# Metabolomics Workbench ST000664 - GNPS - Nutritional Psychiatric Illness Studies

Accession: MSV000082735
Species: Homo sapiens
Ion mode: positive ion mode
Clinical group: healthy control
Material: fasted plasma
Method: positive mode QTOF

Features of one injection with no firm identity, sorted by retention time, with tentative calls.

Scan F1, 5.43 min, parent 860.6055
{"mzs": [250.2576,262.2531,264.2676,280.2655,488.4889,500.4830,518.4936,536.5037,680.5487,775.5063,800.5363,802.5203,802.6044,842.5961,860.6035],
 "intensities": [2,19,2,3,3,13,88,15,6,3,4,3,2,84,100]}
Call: A weak lead: Hex2Cer 34:2;O2, C46H85NO13, [M+H]+. Estimated probability 0.82.
Peak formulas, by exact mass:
  m/z 262.2531 C18H32N+
  m/z 500.4830 C34H62NO+
  m/z 518.4936 C34H64NO2+
  m/z 536.5037 C34H66NO3+
  m/z 680.5487 C40H74NO7+
  m/z 842.5961 C46H84NO12+ (H2O lost)
  m/z 860.6035 C46H86NO13+ precursor

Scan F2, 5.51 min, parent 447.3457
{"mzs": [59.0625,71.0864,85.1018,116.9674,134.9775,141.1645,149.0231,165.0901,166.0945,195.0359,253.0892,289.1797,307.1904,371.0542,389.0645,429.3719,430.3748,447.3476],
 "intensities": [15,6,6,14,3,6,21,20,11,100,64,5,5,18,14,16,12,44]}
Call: C28H47O4+; most likely C28H46O4 as [M+H]+. No structure assigned. Much of the strong signal is not assigned to this ion.

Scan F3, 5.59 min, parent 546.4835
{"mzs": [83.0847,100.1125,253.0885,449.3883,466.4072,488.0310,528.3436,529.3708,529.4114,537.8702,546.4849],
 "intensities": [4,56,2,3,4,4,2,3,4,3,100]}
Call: Small ions: 100.1125 C6H14N+, 83.0847 C6H11+. Ranked ion formulas (unconfirmed): C35H64NO3+ (61% of fragment height).
